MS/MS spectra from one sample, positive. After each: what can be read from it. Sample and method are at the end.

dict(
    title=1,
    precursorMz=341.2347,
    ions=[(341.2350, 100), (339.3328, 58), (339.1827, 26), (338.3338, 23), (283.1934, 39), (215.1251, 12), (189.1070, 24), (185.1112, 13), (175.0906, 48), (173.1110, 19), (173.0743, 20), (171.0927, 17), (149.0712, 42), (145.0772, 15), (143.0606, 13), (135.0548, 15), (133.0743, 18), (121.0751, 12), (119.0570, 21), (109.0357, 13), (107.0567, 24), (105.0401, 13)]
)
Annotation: Fragments with one fitting formula: 135.0548 C7H7N2O+. No formula scored well. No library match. Observed at 399 s.

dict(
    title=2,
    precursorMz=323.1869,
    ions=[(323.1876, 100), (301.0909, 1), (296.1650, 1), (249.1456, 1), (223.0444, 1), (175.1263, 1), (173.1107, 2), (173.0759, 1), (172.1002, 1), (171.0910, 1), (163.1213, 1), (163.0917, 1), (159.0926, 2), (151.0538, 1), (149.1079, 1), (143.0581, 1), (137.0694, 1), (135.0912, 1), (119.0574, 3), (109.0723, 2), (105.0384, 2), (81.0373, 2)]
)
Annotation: Fragments with one fitting formula: 135.0912 C8H11N2+. No formula scored well. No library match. Observed at 387 s.

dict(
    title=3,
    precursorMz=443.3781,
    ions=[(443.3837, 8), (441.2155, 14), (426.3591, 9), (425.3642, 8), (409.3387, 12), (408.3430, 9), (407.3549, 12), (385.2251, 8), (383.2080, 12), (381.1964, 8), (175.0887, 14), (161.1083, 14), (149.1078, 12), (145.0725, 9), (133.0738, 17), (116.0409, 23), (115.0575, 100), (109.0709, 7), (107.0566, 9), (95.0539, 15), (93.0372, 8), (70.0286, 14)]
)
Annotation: Fragments with one fitting formula: 149.1078 C9H13N2+, 70.0286 C3H4NO+. No formula scored well. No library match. Observed at 355 s.

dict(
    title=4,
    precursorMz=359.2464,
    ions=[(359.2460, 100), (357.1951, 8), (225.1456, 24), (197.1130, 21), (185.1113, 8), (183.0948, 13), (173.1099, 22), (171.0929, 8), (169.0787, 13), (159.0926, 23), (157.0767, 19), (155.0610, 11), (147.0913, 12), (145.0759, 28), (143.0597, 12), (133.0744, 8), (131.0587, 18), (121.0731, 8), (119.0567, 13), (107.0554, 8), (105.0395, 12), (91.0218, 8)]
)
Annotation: No formula scored well. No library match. Observed at 342 s.

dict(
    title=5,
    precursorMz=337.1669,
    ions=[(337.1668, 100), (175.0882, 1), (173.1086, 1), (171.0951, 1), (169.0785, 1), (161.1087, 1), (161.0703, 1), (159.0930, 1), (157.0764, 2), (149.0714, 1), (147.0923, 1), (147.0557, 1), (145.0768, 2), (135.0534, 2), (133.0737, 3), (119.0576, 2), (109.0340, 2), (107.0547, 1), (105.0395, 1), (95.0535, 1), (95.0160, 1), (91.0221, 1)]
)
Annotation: No formula scored well. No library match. Observed at 308 s.

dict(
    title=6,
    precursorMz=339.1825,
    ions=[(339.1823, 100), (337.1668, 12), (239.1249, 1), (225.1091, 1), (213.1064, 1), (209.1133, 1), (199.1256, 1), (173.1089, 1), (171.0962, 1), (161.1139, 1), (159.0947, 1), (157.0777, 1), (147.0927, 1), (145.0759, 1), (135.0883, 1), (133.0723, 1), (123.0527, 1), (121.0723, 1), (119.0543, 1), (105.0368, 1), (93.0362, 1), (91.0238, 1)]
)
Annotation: No formula scored well. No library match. Observed at 327 s.

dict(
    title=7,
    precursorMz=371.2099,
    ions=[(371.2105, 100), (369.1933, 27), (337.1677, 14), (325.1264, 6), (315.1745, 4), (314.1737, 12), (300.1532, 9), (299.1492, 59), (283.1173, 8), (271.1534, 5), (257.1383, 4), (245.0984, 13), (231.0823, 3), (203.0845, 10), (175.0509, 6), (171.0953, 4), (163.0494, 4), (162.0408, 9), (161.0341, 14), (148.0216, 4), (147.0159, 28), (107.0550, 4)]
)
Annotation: Fragments with one fitting formula: 162.0408 C6H4N5O+, 161.0341 C8H5N2O2+. No formula scored well. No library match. Observed at 339 s.

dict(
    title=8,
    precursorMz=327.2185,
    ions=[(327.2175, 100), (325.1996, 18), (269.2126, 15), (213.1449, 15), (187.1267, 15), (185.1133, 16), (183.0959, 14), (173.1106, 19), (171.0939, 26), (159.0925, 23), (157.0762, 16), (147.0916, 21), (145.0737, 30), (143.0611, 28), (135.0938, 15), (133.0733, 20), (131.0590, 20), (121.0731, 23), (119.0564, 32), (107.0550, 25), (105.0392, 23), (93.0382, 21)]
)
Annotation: No formula scored well. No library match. Observed at 369 s.

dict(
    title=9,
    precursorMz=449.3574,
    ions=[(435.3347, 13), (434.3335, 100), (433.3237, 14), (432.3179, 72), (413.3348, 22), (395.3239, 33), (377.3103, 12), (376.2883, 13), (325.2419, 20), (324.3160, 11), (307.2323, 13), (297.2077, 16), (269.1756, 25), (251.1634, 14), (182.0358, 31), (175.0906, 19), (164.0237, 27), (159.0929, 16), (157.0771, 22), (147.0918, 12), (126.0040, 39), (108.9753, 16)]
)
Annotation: Mass differences fit 2 H2O to 413.3348, 3 H2O to 395.3239. No formula scored well. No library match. Observed at 373 s.

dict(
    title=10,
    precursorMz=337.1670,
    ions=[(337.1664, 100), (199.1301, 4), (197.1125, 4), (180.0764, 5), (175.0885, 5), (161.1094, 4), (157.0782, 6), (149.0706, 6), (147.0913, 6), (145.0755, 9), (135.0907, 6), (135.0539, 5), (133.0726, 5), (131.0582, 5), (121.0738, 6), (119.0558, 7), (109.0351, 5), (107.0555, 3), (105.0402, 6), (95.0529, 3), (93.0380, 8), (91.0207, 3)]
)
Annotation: Fragments with one fitting formula: 149.0706 C8H9N2O+. No formula scored well. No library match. Observed at 332 s.

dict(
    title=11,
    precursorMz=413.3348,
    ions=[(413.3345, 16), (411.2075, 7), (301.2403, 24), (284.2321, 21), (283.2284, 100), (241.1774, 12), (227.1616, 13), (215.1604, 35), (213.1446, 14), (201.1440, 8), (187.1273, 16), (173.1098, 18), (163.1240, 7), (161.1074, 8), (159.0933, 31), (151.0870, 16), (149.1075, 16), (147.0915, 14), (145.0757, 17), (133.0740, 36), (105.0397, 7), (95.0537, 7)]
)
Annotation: Fragments with one fitting formula: 161.1074 C10H13N2+, 151.0870 C8H11N2O+, 149.1075 C9H13N2+. No formula scored well. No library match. Observed at 343 s.

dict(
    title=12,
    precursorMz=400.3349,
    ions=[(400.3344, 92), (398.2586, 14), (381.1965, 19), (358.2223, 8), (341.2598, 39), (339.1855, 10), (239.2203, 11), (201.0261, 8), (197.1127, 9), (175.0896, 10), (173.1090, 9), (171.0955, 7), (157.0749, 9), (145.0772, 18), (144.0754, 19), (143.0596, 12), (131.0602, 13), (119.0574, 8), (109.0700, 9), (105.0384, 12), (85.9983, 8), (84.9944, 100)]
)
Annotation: Mass differences fit C3H9N to 341.2598. No formula scored well. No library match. Observed at 354 s.

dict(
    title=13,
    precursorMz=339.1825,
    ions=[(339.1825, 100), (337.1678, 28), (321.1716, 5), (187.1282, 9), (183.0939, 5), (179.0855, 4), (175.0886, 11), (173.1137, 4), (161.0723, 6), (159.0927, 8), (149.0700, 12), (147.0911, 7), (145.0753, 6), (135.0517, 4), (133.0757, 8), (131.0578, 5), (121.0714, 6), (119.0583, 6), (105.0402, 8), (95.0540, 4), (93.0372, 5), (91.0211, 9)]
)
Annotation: Mass differences fit H2O to 321.1716. No formula scored well. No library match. Observed at 302 s.

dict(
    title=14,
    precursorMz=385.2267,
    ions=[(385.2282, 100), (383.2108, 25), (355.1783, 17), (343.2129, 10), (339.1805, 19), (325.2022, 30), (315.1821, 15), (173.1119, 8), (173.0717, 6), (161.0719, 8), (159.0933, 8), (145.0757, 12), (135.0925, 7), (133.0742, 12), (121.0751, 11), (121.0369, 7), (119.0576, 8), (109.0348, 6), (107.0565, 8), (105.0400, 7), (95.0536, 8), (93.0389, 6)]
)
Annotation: No formula scored well. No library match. Observed at 303 s.

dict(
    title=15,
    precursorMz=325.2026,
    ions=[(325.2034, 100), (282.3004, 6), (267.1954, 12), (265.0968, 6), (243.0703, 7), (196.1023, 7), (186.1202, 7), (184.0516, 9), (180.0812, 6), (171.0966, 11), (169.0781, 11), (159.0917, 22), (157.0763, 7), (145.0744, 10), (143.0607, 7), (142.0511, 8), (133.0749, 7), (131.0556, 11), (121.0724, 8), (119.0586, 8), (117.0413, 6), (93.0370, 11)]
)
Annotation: No formula scored well. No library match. Observed at 383 s.

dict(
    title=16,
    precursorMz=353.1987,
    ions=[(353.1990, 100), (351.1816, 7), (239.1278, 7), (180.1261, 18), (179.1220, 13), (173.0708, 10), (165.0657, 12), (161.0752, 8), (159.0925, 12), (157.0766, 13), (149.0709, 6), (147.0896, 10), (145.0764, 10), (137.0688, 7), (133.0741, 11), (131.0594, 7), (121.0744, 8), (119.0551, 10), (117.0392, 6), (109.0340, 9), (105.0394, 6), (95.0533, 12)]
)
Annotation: No formula scored well. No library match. Observed at 372 s.

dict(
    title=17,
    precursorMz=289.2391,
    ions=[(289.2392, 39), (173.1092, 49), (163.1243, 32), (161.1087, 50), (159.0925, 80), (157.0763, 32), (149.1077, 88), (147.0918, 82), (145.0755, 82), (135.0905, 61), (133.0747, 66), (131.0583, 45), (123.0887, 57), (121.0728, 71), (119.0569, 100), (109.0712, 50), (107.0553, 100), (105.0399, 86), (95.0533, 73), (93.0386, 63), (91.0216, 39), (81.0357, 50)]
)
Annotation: Fragments with one fitting formula: 149.1077 C9H13N2+. No formula scored well. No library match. Observed at 311 s.

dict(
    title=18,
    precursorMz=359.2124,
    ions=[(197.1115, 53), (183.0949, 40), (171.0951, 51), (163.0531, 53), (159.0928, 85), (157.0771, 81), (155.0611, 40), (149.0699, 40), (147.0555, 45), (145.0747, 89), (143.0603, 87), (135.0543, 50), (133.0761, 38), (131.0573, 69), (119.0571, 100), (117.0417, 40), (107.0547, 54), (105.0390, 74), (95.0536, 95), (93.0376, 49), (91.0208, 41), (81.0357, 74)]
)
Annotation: No formula scored well. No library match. Observed at 367 s.

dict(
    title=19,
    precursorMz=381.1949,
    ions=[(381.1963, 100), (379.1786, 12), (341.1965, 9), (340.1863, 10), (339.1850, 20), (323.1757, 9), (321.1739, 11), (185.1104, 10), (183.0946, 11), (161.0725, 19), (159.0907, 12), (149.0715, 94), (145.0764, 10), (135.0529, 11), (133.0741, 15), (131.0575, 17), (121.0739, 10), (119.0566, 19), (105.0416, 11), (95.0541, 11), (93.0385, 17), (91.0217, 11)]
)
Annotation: Mass differences fit C2H4O2 to 321.1739. No formula scored well. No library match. Observed at 377 s.

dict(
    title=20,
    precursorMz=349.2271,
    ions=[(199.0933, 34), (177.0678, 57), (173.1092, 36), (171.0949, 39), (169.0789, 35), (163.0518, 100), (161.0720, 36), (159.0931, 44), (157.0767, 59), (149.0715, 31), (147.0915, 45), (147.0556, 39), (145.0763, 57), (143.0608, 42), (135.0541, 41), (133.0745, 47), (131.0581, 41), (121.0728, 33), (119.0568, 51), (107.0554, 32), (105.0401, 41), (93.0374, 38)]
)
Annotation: No formula scored well. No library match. Observed at 300 s.

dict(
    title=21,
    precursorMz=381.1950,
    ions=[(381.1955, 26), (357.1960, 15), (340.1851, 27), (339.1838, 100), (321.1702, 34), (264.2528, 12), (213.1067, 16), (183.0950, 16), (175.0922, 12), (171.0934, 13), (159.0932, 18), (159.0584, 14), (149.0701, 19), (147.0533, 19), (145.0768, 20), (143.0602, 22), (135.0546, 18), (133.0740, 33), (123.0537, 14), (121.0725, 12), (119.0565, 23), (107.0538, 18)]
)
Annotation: Mass differences fit C2H2O to 339.1838. No formula scored well. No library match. Observed at 346 s.

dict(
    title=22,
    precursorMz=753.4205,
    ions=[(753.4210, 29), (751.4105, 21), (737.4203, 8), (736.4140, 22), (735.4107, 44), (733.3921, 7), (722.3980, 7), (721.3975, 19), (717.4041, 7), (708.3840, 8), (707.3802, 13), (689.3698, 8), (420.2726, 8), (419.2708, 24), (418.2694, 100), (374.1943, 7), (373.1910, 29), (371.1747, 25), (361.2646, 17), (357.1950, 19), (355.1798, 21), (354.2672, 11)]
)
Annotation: Ranked ion formulas (unconfirmed): C42H58N4NaO7+ 0.12. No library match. Observed at 363 s.

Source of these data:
Source: Lobophytum sp.
Acquired on: maXis
Material: soft coral extract
Title: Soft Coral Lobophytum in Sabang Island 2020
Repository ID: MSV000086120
